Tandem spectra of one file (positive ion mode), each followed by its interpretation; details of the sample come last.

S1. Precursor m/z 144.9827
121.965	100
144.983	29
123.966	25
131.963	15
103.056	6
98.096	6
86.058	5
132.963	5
Likely inorganic or metal-containing ion. RT = 9.5 min

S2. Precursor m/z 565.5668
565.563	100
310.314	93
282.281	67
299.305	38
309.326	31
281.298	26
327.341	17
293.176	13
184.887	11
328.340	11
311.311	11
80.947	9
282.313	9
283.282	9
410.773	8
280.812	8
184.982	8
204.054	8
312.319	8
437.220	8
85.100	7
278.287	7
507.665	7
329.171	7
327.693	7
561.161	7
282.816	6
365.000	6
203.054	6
The ion is C36H73N2O2+. This scan alone may not settle the call. RT = 8.6 min

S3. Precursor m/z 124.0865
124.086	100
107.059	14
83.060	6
The ion is C6H10N3+. Likely class: Diazines. This scan alone may not settle the call. RT = 7.3 min.
Peak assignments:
  83.060 = C4H7N2+ loss of C2H3N
  107.059 = C6H7N2+ loss of NH3
  124.086 = C6H10N3+ (precursor)

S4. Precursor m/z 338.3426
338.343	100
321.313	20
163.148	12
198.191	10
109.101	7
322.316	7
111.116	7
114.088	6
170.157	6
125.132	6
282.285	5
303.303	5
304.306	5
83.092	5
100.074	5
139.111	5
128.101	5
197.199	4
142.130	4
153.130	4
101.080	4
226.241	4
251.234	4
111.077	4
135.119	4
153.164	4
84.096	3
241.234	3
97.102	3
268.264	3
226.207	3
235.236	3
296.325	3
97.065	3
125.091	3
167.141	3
Probably FA 22:1 amide, C22H43NO, as [M+H]+. RT = 8.2 min

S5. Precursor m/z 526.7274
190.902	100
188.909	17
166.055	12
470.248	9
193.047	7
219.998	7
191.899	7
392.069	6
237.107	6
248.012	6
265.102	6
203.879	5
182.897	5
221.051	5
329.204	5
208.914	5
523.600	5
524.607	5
Likely inorganic or metal-containing ion. RT = 9.2 min

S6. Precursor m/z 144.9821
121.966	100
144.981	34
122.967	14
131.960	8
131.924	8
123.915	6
Ion formula probably C2H7ClO3P+. This scan alone may not settle the call. Some main peaks are unassigned, so the spectrum may be mixed. RT = 9.5 min

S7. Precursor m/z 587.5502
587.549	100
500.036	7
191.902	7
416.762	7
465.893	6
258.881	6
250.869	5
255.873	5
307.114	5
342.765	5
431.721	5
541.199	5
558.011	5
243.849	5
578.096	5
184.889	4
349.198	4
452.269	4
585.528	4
Likely inorganic or metal-containing ion. RT = 8.7 min

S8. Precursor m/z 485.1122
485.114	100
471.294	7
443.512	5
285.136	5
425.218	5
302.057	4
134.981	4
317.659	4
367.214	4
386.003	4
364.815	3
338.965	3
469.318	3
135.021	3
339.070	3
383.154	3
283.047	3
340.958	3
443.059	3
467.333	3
Ion formula probably C23H21F3N2NaO3S+. Another ion of the same compound would help confirm this. RT = 6.8 min

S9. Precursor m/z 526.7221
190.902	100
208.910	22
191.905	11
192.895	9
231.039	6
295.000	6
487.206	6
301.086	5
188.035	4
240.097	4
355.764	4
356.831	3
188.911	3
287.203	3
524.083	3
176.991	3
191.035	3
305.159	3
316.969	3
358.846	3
Likely inorganic or metal-containing ion. RT = 9.3 min

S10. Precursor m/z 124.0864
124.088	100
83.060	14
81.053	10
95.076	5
The ion is C6H10N3+. This scan alone may not settle the call. RT = 7.1 min

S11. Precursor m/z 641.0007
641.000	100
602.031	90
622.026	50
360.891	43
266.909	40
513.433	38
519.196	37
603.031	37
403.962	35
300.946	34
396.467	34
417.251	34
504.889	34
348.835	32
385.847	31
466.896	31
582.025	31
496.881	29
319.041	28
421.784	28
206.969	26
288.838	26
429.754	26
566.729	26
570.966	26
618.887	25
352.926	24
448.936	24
Likely inorganic or metal-containing ion. RT = 1.8 min

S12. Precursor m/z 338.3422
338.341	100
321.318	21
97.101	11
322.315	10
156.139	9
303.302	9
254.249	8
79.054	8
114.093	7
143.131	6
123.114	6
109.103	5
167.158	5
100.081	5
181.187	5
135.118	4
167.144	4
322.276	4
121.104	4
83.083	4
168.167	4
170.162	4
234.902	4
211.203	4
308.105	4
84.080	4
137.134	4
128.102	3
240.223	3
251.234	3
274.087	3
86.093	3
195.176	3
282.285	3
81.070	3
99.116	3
Ion formula probably C22H44NO+. RT = 8.2 min

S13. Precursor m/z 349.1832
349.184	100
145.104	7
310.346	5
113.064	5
Ion formula probably C20H29O3S+. RT = 8.7 min

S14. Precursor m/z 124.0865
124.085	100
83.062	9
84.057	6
The ion is C6H10N3+. This scan alone may not settle the call. RT = 7.6 min

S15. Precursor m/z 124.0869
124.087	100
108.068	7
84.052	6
Likely formula C6H9N3 ([M+H]+, ion C6H10N3+). This scan alone may not settle the call. RT = 7.7 min.
Possible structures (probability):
  0.22 1-cyclopropyl-3-methyl-1,2,4-triazole, Cc1ncn(C2CC2)n1 as [M+H]+
  0.07 3-(3-aminopyrazol-1-yl)propan-1-ol, Nc1ccn(CCCO)n1 as [M+H-H2O]+
  0.03 5-(azetidin-1-yl)-1H-pyrazole, c1cc(N2CCC2)[nH]n1 as [M+H]+
  0.03 N-(1-ethylpyrazol-3-yl)methanimine, C=Nc1ccn(CC)n1 as [M+H]+
  0.65 something else
Peak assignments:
  108.068 = C6H8N2+•
  124.087 = C6H10N3+ (precursor)

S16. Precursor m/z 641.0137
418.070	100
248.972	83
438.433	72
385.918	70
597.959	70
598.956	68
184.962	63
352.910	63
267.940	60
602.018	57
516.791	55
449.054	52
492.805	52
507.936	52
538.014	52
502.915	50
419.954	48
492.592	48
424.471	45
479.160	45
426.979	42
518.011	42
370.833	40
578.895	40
Likely inorganic or metal-containing ion. RT = 2.1 min

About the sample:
Run details: a blank or control run
